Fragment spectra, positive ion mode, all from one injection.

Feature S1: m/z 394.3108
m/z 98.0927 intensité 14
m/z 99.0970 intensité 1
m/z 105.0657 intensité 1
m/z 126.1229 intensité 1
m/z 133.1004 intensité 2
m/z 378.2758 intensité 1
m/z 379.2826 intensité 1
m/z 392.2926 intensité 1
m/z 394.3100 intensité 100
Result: Ion formula C27H40NO+; adduct and structure open. Elutes at 900 s.

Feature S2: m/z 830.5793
m/z 271.1667 intensité 6 (C18H23O2+)
m/z 272.1744 intensité 3
m/z 317.2271 intensité 5
m/z 318.2316 intensité 4
m/z 335.2371 intensité 20 (C24H31O+)
m/z 336.2383 intensité 11 (C16H34NO6+)
m/z 353.2468 intensité 56 (C24H33O2+)
m/z 354.2507 intensité 39 (C16H36NO7+)
m/z 355.2501 intensité 7
m/z 371.2592 intensité 20
m/z 372.2619 intensité 14
m/z 389.2658 intensité 34 (C24H37O4+)
m/z 390.2703 intensité 20
m/z 391.2654 intensité 4
m/z 407.2821 intensité 4
m/z 408.2737 intensité 4
m/z 424.3049 intensité 100 (C24H42NO5+)
m/z 425.3091 intensité 63 (C21H45O8+)
m/z 426.2987 intensité 15 (C27H40NO3+)
m/z 813.5519 intensité 10 (C48H77O10+ (loss of NH3))
m/z 814.5514 intensité 19
m/z 815.5586 intensité 6
Result: [2M+NH4]+ of C24H38O5; a weak lead is 3-alpha-7-beta-12-keto, CC(CCC(=O)O)C1CCC2C3C(O)CC4CC(O)CCC4(C)C3CC(=O)C12C or something close to it. Another ion of the same compound would help confirm this. (p = 0.53). Elutes at 900 s.

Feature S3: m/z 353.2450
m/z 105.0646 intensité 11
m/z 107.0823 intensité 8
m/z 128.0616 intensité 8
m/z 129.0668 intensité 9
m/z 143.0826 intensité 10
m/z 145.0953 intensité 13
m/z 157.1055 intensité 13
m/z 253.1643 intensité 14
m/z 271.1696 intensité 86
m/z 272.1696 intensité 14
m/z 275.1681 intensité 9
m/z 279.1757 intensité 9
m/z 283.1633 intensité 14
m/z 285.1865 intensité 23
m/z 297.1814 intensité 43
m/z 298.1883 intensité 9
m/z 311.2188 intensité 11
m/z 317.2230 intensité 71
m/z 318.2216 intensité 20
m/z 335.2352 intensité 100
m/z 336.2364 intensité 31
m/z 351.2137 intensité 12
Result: Mass differences fit H2O to 335.2352, 2 H2O to 317.2230, C4H8 to 297.1814. Ranked ion formulas (unconfirmed): C19H33N2O4+, score 0.74. Top candidate: [M+H]+ of C19H32N2O4. If C19H33N2O4+: peaks explained: 335.2352 C19H31N2O3+, 317.2230 C19H29N2O2+, 311.2188 C18H31O4+, 297.1814 C15H25N2O4+, 283.1633 C14H23N2O4+, 271.1696 C18H23O2+, 145.0953 C6H13N2O2+, 143.0826 C6H11N2O2+, 129.0668 C5H9N2O2+, 107.0823 C3H11N2O2+, 105.0646 C3H9N2O2+. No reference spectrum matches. Elutes at 901 s.

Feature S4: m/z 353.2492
m/z 110.0553 intensité 7
m/z 119.0775 intensité 18
m/z 128.0601 intensité 15
m/z 142.0753 intensité 9
m/z 143.0816 intensité 11
m/z 144.0918 intensité 7
m/z 155.0904 intensité 9
m/z 253.1859 intensité 8
m/z 267.1797 intensité 8
m/z 271.1693 intensité 100 (C18H23O2+ (loss of C6H10))
m/z 271.2937 intensité 6
m/z 272.1701 intensité 16
m/z 285.1861 intensité 21 (C19H25O2+ (loss of C5H8))
m/z 297.1818 intensité 35 (C20H25O2+ (loss of C4H8))
m/z 298.1873 intensité 14
m/z 311.2018 intensité 14 (C21H27O2+ (loss of C3H6))
m/z 317.2261 intensité 57 (C24H29+ (loss of 2 H2O))
m/z 318.2249 intensité 20
m/z 335.2349 intensité 99 (C24H31O+ (loss of H2O))
m/z 336.2350 intensité 50
m/z 337.2407 intensité 9
m/z 351.2159 intensité 72
Result: Best ion formula, uncertain: C24H33O2+. Possibly formed in the source. (p = 0.90). Elutes at 905 s.

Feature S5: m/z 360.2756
m/z 91.0490 intensité 11
m/z 95.0804 intensité 43
m/z 96.0823 intensité 7
m/z 105.0682 intensité 16 (C8H9+)
m/z 107.0846 intensité 12 (C8H11+)
m/z 109.1009 intensité 45 (C8H13+)
m/z 111.1137 intensité 11
m/z 119.0855 intensité 6 (C9H11+)
m/z 121.1025 intensité 7
m/z 123.1137 intensité 8
m/z 267.2324 intensité 29 (C17H31O2+ (loss of C2H7NO3))
m/z 268.2236 intensité 9 (C16H30NO2+ (loss of C3H8O3))
m/z 278.2458 intensité 8 (C18H32NO+ (loss of CH6O4))
m/z 285.2406 intensité 7 (C17H33O3+ (loss of C2H5NO2))
m/z 286.2041 intensité 21
m/z 287.2066 intensité 9
m/z 298.2382 intensité 34 (C17H32NO3+ (loss of C2H6O2))
m/z 299.2385 intensité 7
m/z 324.2537 intensité 100 (C19H34NO3+ (loss of 2 H2O))
m/z 325.2569 intensité 23
m/z 342.2624 intensité 29 (C19H36NO4+ (loss of H2O))
m/z 343.2690 intensité 6
Result: C19H38NO5+; most likely C19H37NO5 as [M+H]+. No structure assigned. (p = 0.86). Elutes at 909 s.

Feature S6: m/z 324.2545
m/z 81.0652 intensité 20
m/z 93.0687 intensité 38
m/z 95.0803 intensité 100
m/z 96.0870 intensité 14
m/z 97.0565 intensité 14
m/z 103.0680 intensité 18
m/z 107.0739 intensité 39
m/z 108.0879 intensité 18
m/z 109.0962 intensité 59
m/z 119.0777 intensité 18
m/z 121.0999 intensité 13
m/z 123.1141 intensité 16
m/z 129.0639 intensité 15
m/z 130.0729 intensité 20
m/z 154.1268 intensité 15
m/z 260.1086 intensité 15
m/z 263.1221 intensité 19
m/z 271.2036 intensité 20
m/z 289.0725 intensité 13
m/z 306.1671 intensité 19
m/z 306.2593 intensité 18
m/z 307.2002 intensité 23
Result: Best ion formula, uncertain: C19H34NO3+. Another ion of the same compound would help confirm this. Much of the strong signal is not assigned to this ion. Elutes at 909 s.

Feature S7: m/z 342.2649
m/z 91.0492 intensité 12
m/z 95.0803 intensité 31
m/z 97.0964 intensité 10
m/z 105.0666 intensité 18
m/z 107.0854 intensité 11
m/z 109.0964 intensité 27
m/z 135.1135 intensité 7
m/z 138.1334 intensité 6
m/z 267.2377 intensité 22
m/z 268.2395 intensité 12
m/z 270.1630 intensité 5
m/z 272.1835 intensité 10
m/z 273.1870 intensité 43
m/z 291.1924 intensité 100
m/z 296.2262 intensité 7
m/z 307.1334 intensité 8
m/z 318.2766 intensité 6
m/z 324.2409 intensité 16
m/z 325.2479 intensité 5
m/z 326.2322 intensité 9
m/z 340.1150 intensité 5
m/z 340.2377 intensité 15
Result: Best ion formula, uncertain: C19H36NO4+. This scan alone may not settle the call. Much of the strong signal is not assigned to this ion. Elutes at 910 s.

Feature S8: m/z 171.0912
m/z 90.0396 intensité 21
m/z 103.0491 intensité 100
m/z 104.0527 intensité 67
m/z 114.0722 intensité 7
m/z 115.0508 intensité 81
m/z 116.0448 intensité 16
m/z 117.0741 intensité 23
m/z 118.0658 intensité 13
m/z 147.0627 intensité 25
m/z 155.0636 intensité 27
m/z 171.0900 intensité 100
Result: Best ion formula, uncertain: C11H11N2+. This scan alone may not settle the call. Much of the strong signal is not assigned to this ion. Elutes at 918 s.

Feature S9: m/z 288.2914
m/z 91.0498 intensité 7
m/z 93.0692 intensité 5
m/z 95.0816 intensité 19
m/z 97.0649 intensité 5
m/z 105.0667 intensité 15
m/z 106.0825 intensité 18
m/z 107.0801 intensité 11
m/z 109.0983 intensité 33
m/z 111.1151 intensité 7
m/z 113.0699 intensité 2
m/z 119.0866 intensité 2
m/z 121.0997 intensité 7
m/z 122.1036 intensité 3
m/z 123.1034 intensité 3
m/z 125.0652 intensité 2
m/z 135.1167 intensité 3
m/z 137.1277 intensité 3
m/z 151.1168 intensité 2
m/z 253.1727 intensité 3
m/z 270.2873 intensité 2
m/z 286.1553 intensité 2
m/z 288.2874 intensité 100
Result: Best ion formula, uncertain: C17H38NO2+. This scan alone may not settle the call. Elutes at 918 s.

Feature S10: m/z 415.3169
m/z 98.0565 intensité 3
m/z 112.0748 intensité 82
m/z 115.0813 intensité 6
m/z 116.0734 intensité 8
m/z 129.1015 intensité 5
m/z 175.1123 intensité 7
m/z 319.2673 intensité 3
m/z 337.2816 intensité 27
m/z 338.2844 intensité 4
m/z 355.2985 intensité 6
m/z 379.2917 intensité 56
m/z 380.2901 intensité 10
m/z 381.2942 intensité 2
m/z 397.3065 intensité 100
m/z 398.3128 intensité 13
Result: Mass differences fit H2O to 397.3065, 2 H2O to 379.2917. Ranked ion formulas (unconfirmed): C22H43N2O5+, score 0.77. Top candidate: [M+H]+ of C22H42N2O5. If C22H43N2O5+: peaks explained: 397.3065 C22H41N2O4+, 379.2917 C22H39N2O3+, 337.2816 C20H37N2O2+, 175.1123 C12H15O+, 129.1015 C6H13N2O+, 112.0748 C6H10NO+. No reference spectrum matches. Elutes at 924 s.

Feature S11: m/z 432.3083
m/z 105.0323 intensité 8 (C7H5O+)
m/z 107.0831 intensité 45 (C8H11+)
m/z 108.0896 intensité 8
m/z 109.1022 intensité 8 (C8H13+)
m/z 131.0661 intensité 8
m/z 151.1482 intensité 8 (C11H19+)
m/z 273.1801 intensité 9
m/z 287.1240 intensité 8
m/z 321.2417 intensité 26 (C20H33O3+ (loss of C6H9NO))
m/z 323.2083 intensité 9
m/z 324.2422 intensité 14
m/z 325.1905 intensité 11
m/z 339.2638 intensité 50 (C24H35O+ (loss of C2H7NO3))
m/z 341.2618 intensité 9
m/z 378.3004 intensité 21 (C23H40NO3+ (loss of C3H2O))
m/z 379.2966 intensité 10
m/z 402.1136 intensité 8
m/z 413.3443 intensité 10
m/z 414.3015 intensité 100 (C26H40NO3+ (loss of H2O))
m/z 415.2953 intensité 17
m/z 416.3091 intensité 9
m/z 430.2692 intensité 17
Result: Best ion formula, uncertain: C26H42NO4+. (p = 0.63). Elutes at 931 s.

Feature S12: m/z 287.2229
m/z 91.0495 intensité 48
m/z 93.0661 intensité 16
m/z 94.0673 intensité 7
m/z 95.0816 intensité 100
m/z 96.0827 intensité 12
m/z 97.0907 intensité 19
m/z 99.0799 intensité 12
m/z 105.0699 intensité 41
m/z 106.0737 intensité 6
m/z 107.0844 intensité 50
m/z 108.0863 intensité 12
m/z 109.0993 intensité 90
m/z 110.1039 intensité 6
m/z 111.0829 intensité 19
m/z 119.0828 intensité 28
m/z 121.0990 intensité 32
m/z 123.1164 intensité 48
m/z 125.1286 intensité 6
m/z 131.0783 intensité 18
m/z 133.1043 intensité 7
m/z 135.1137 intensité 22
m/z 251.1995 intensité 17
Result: C16H31O4+; most likely C16H30O4 as [M+H]+. No structure assigned. Much of the strong signal is not assigned to this ion. Elutes at 939 s.

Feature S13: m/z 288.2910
m/z 91.0476 intensité 1
m/z 93.0682 intensité 1 (C7H9+ (loss of C10H29NO2))
m/z 95.0823 intensité 1
m/z 103.0527 intensité 1
m/z 105.0695 intensité 1
m/z 106.0859 intensité 10 (C4H12NO2+ (loss of C13H26))
m/z 107.0829 intensité 1
m/z 121.0978 intensité 1
m/z 270.2730 intensité 1
m/z 288.2891 intensité 100 (C17H38NO2+ precursor)
Result: Best ion formula, uncertain: C17H38NO2+. (p = 0.85). Elutes at 951 s.
Structure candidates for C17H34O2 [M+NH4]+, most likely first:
  Methyl hexadecanoate, CCCCCCCCCCCCCCCC(=O)OC (0.30)
  FA 17:0, CCCCCCCCCCCCCCCCC(=O)O (0.04)
  none of these (0.66)

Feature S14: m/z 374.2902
m/z 90.0517 intensité 5
m/z 91.0528 intensité 5 (C7H7+)
m/z 95.0804 intensité 22
m/z 105.0679 intensité 10 (C8H9+)
m/z 107.0855 intensité 9 (C8H11+)
m/z 109.0993 intensité 24 (C8H13+)
m/z 121.0994 intensité 7 (C9H13+)
m/z 267.2278 intensité 21 (C17H31O2+ (loss of C3H9NO3))
m/z 268.1988 intensité 6
m/z 282.2006 intensité 4
m/z 283.2040 intensité 4
m/z 292.2688 intensité 9
m/z 300.2142 intensité 32 (C16H30NO4+ (loss of C4H10O))
m/z 301.2126 intensité 6
m/z 310.2751 intensité 14 (C19H36NO2+ (loss of CH2O2 + H2O))
m/z 311.2800 intensité 7
m/z 312.2527 intensité 29 (C18H34NO3+ (loss of C2H6O2))
m/z 330.1231 intensité 19
m/z 338.2663 intensité 100 (C20H36NO3+ (loss of 2 H2O))
m/z 339.2736 intensité 22
m/z 356.2775 intensité 29 (C20H38NO4+ (loss of H2O))
m/z 357.2766 intensité 10
Result: Best ion formula, uncertain: C20H40NO5+. (p = 0.85). Elutes at 958 s.

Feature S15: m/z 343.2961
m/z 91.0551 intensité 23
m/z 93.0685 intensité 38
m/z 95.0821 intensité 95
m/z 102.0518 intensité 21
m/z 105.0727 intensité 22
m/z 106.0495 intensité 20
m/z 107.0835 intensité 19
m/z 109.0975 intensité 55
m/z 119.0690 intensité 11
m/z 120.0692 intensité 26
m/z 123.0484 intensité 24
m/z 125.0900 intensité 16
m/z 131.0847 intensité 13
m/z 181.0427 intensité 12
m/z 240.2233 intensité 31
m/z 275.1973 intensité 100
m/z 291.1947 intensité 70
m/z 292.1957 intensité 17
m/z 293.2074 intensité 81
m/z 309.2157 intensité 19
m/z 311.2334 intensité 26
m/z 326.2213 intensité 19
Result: Ion formula C19H39N2O3+; adduct and structure open. This scan alone may not settle the call. Much of the strong signal is not assigned to this ion. Elutes at 961 s.

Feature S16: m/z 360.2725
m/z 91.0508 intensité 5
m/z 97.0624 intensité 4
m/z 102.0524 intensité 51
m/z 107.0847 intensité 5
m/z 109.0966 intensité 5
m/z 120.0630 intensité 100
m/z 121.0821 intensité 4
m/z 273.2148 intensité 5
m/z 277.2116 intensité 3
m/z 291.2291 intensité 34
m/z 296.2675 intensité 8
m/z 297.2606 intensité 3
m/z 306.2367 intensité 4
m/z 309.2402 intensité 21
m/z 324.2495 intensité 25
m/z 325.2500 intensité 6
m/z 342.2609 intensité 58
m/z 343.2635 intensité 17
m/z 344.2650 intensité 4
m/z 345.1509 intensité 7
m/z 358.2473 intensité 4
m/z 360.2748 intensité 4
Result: Mass differences fit H2O to 342.2609, 2 H2O to 324.2495. No formula scored well. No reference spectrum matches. Elutes at 970 s.

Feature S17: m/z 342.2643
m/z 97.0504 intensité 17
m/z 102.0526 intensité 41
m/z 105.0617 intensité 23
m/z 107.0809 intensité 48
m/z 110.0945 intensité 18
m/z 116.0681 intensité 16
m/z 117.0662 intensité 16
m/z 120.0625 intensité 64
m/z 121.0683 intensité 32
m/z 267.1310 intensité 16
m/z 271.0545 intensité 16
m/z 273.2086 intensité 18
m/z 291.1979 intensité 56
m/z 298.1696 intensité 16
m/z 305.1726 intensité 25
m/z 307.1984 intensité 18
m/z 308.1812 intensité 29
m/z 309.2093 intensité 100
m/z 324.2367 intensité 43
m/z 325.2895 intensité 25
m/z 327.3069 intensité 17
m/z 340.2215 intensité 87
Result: By mass alone: 102.0526 C4H8NO2+. No formula scored well. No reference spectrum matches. Elutes at 972 s.

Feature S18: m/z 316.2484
m/z 91.0524 intensité 11 (C7H7+)
m/z 93.0669 intensité 19
m/z 95.0801 intensité 42
m/z 105.0686 intensité 17 (C8H9+)
m/z 107.0795 intensité 20
m/z 109.1034 intensité 43
m/z 110.0973 intensité 7 (C7H12N+)
m/z 118.0709 intensité 7
m/z 119.0838 intensité 14 (C9H11+ (loss of C8H23NO4))
m/z 121.0963 intensité 10
m/z 123.1159 intensité 20 (C9H15+ (loss of C8H19NO4))
m/z 135.1165 intensité 12 (C10H15+ (loss of C7H19NO4))
m/z 147.1238 intensité 10
m/z 263.1998 intensité 29 (C17H27O2+ (loss of 2 H2O + NH3))
m/z 265.2046 intensité 11
m/z 281.2271 intensité 8
m/z 281.3017 intensité 8
m/z 282.2081 intensité 7 (C16H28NO3+ (loss of CH6O))
m/z 284.0961 intensité 12
m/z 298.2372 intensité 100 (C17H32NO3+ (loss of H2O))
m/z 299.2345 intensité 35
m/z 301.1884 intensité 9
Result: Best ion formula, uncertain: C17H34NO4+. (p = 0.88). Elutes at 973 s.

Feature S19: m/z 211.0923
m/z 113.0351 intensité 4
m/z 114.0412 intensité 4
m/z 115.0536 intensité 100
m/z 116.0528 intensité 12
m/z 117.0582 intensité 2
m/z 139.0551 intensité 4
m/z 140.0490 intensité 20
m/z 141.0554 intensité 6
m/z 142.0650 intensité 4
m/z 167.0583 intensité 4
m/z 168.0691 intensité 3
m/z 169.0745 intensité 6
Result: Ranked ion formulas (unconfirmed): C10H15N2OS+, score 0.14. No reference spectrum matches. Elutes at 975 s.

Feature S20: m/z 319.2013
m/z 91.0501 intensité 10 (C2H7N2O2+)
m/z 95.0795 intensité 19
m/z 97.0613 intensité 4
m/z 105.0660 intensité 5 (C3H9N2O2+)
m/z 107.0806 intensité 35 (C3H11N2O2+)
m/z 109.1125 intensité 5
m/z 110.0580 intensité 9 (C6H8NO+)
m/z 111.0332 intensité 4
m/z 121.0999 intensité 5 (C9H13+ (loss of C9H14N2O3))
m/z 137.1438 intensité 5
m/z 249.0724 intensité 5
m/z 265.0928 intensité 4
m/z 265.2160 intensité 41
m/z 266.2232 intensité 12
m/z 273.0608 intensité 5
m/z 273.1953 intensité 100 (C17H25N2O+ (loss of CH2O2))
m/z 274.2061 intensité 10
m/z 279.2230 intensité 5
m/z 283.1818 intensité 18 (C18H23N2O+ (loss of 2 H2O))
m/z 301.1901 intensité 94 (C18H25N2O2+ (loss of H2O))
m/z 302.1969 intensité 20
m/z 317.1505 intensité 6
Result: C18H27N2O3+; most likely C18H26N2O3 as [M+H]+. No structure assigned. (p = 0.85). Elutes at 976 s.

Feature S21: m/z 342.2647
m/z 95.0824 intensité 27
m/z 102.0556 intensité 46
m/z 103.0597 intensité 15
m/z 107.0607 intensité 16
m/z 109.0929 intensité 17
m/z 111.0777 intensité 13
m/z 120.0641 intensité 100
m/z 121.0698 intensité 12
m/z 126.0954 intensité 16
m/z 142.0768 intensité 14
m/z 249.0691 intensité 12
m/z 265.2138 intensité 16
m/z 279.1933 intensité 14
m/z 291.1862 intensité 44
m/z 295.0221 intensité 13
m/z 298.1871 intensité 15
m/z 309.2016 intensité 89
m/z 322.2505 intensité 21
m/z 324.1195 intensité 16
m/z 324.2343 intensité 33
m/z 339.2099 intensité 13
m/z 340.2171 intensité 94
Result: Best ion formula, uncertain: C19H36NO4+. Much of the strong signal is not assigned to this ion. Elutes at 1005 s.

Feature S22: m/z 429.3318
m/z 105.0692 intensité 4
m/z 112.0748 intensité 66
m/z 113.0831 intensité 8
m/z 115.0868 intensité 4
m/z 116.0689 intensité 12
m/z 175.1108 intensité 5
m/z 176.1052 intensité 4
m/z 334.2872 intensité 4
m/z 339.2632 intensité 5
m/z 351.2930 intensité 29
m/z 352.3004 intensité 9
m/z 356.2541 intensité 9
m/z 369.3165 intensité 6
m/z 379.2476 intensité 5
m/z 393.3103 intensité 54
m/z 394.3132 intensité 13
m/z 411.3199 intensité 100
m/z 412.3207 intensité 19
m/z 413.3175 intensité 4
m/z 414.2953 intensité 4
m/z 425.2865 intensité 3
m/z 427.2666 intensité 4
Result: Mass differences fit H2O to 411.3199, 2 H2O to 393.3103. By mass alone: 116.0689 C5H10NO2+. No formula scored well. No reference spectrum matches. Elutes at 1017 s.

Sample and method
Organism: Bacteria (unidentified marine isolate)
Mass spectrometer: micrOTOF-Q II
Run details: medium: A1 liquid medium; extract: ethyl acetate; insecticidal activity class: C; method: C18 reverse phase, ESI positive, micrOTOF-Q II; material: bacterial culture extract
Title: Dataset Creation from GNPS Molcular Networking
